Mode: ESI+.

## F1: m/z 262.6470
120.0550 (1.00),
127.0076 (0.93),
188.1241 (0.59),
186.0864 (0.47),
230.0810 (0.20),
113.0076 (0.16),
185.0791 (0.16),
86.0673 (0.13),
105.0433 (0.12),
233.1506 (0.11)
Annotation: No confident match or formula. Elutes at 3.3 min.

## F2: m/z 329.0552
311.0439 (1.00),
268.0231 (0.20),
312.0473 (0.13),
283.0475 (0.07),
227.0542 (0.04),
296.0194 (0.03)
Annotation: Mass differences fit H2O to 311.0439. Ranked ion formulas (unconfirmed): C17H11F2N2OS+ (73% of fragment height); C17H8F3N2O2+ (78% of fragment height); C12H14N2O7P+ (73% of fragment height). Elutes at 3.4 min.

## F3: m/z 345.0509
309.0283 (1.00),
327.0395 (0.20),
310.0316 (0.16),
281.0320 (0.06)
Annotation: Mass differences fit H2O to 327.0395, 2 H2O to 309.0283. Ranked ion formulas (unconfirmed): C17H11F2N2O2S+ (84% of fragment height). Top candidate: [M+H]+ of C17H10F2N2O2S. If C17H11F2N2O2S+: fragment formulas: 327.0395 C17H9F2N2OS+, 309.0283 C17H7F2N2S+. Elutes at 3.4 min.

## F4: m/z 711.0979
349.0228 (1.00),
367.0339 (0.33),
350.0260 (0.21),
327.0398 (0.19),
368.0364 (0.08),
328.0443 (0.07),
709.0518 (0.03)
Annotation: Tentative composition C34H24NaO16+. Elutes at 3.5 min.

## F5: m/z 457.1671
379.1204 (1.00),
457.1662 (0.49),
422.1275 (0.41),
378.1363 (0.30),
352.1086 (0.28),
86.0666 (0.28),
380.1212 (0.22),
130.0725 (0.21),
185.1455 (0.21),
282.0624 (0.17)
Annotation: Mass differences fit H2O + NH3 to 422.1275, C6H6 to 379.1204. Elutes at 3.5 min.

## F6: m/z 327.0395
309.0280 (1.00) = C14H5F4N2O2+ loss of H2O,
281.0319 (0.14) = C13H5F4N2O+ loss of CH2O2,
310.0316 (0.14),
266.0074 (0.11),
271.0471 (0.09),
327.0395 (0.06) = C14H7F4N2O3+ (precursor),
294.0040 (0.06),
253.0354 (0.05),
311.0385 (0.04),
299.0437 (0.04)
Annotation: Tentative composition C14H7F4N2O3+. Estimated probability 0.51. Elutes at 3.5 min.

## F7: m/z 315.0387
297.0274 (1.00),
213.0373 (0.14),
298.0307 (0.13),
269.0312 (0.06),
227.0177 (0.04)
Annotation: Mass differences fit H2O to 297.0274. Ranked ion formulas (unconfirmed): C16H6F3N2O2+ (75% of fragment height); C11H12FN4O2S2+ (79% of fragment height). Top candidate: [M+H]+ of C16H5F3N2O2. Elutes at 3.6 min.

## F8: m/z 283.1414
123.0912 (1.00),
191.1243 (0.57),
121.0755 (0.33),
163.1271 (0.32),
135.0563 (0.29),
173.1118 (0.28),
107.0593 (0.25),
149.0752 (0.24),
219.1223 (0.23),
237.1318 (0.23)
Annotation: Tentative composition C12H19N4O4+. This ion alone may not settle the call. Elutes at 3.6 min.

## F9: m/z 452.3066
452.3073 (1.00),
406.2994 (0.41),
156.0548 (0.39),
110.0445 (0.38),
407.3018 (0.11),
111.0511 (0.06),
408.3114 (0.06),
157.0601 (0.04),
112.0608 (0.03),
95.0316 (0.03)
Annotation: Mass differences fit CH2O2 to 406.2994. Low-mass fragments fit 156.0548 C9H6N3+. Elutes at 3.7 min.

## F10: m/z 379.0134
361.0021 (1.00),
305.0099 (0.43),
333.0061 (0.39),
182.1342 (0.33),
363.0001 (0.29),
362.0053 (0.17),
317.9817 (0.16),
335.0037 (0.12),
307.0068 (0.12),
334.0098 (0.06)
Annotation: Mass differences fit H2O to 361.0021, CH2O2 to 333.0061. Elutes at 3.7 min.

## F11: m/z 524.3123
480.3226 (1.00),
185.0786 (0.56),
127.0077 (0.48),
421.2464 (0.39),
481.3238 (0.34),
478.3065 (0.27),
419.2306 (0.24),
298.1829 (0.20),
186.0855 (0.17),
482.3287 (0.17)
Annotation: Mass differences fit CO2 to 480.3226, CH2O2 to 478.3065. Elutes at 3.7 min.

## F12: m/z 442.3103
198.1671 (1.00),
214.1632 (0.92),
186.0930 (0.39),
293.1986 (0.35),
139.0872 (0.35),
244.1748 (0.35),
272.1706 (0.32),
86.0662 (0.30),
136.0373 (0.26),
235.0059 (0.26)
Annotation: Low-mass fragments fit 139.0872 C7H11N2O+. Elutes at 3.7 min.

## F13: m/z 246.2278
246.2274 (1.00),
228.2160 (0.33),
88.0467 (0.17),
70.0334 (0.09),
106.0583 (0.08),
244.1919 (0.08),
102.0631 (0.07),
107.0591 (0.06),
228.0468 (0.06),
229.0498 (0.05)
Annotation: Mass differences fit H2O to 228.2160. Elutes at 3.8 min.

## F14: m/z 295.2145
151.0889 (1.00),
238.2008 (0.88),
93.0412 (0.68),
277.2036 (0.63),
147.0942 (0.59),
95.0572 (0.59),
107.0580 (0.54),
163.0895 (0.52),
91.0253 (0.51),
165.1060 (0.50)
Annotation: Mass differences fit H2O to 277.2036. Elutes at 3.8 min.

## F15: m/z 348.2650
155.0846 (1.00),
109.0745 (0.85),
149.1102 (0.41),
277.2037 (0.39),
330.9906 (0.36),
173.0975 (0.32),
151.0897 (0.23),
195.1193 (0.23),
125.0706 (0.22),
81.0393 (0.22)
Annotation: Tentative composition C20H34N3O2+. This ion alone may not settle the call. Much of the strong signal is not assigned to this ion. Elutes at 3.8 min.

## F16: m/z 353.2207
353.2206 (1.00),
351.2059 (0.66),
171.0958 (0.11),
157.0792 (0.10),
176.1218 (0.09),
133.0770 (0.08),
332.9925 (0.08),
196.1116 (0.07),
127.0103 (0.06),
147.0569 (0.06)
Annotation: Tentative composition C20H30N2NaO2+. This scan alone may not settle the call. Elutes at 3.9 min.

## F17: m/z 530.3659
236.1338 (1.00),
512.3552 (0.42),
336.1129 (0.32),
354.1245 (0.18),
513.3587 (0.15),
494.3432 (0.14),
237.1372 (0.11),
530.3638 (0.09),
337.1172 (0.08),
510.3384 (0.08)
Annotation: Mass differences fit H2O to 512.3552, 2 H2O to 494.3432. Elutes at 3.9 min.

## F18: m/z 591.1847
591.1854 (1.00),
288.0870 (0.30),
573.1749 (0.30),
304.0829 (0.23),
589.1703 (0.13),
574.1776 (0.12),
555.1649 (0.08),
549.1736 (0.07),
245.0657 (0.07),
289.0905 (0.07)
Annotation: Mass differences fit H2O to 573.1749, C2H2O to 549.1736. Elutes at 4.0 min.

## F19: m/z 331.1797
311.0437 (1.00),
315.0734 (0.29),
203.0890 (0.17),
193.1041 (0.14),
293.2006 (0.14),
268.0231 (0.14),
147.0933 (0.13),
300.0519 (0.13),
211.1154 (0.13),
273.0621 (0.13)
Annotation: No confident match or formula. Elutes at 4.0 min.

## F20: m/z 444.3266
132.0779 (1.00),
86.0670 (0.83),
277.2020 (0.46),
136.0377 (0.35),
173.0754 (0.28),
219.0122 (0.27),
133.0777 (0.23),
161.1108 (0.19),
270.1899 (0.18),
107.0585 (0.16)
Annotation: Not annotated. Elutes at 4.1 min.

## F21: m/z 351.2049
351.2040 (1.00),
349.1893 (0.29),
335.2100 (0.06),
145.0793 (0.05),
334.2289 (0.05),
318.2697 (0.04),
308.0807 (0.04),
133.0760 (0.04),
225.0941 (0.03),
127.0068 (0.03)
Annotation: Low-mass fragments fit 133.0760 C8H9N2+. Ranked ion formulas (unconfirmed): C14H31N4O4S+ (56% of fragment height). Elutes at 4.1 min.

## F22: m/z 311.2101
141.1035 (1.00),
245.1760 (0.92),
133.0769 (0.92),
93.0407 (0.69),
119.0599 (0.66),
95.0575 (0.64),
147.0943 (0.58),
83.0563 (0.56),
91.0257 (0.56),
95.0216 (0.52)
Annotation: Low-mass fragments fit 119.0599 C7H7N2+. Elutes at 4.1 min.

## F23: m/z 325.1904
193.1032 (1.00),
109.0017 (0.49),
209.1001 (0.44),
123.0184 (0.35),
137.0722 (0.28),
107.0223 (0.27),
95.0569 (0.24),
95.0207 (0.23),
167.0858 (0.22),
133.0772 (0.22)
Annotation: Low-mass fragments fit 123.0184 C5H3N2O2+. Elutes at 4.1 min.

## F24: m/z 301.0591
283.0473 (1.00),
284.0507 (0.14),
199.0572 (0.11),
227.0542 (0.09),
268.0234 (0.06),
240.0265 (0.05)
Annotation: Mass differences fit H2O to 283.0473. Ranked ion formulas (unconfirmed): C16H8F3N2O+ (59% of fragment height); C11H14N2O6P+ (55% of fragment height). Top candidate: [M+H]+ of C16H7F3N2O. Elutes at 4.2 min.

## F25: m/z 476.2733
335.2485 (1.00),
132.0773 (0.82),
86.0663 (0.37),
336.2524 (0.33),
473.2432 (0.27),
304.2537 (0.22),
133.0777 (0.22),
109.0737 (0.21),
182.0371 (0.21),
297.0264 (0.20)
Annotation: No confident match or formula. Elutes at 4.2 min.

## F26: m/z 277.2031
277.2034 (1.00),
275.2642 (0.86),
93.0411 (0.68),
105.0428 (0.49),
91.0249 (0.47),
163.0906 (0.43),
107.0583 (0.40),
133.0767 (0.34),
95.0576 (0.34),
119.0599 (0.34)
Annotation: Low-mass fragments fit 119.0599 C7H7N2+. Elutes at 4.2 min.

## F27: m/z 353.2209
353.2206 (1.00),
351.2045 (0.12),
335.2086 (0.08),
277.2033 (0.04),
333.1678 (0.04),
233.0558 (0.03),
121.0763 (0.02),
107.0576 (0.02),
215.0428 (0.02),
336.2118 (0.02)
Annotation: Tentative composition C20H30N2NaO2+. This scan alone may not settle the call. Elutes at 4.2 min.

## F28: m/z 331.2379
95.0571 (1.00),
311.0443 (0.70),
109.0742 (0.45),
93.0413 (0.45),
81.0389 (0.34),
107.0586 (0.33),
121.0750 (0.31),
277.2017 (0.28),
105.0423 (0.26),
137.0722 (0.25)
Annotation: Unknown. Elutes at 4.2 min.

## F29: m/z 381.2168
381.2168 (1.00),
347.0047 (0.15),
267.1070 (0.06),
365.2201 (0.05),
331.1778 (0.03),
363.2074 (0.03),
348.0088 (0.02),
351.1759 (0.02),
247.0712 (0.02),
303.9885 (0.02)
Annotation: No confident match or formula. Elutes at 4.2 min.

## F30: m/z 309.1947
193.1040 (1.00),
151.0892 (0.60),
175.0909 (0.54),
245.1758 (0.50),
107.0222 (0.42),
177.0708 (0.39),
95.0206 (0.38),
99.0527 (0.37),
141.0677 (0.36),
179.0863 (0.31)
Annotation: Unassigned. Elutes at 4.3 min.

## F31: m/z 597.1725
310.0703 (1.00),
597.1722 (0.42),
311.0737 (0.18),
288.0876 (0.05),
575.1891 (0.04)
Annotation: Tentative composition C32H30NaO10+. This ion alone may not settle the call. Elutes at 4.3 min.

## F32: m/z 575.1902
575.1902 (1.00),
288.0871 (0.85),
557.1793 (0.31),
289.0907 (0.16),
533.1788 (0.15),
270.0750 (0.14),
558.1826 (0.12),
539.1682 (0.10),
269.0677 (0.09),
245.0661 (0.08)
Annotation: Likely formula C32H30O10 ([M+H]+, ion C32H31O10+). Elutes at 4.3 min.

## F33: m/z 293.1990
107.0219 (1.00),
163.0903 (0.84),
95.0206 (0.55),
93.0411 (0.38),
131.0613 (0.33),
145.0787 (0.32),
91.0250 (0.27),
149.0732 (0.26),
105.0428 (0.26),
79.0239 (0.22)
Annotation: Unassigned. Elutes at 4.3 min.

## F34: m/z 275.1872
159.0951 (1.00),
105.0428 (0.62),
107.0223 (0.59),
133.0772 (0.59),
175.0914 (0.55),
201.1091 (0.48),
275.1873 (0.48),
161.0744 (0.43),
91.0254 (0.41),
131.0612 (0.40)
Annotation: Unknown. Elutes at 4.4 min.

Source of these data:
Organism or sample type: Cortinarius cinnamomeus
Acquired on: impact HD
Material: mushroom fruiting body tissue
Extract: methanol
Setting: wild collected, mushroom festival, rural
Data set: Mount Pisgah Mushrooms 2019 Samples
Repository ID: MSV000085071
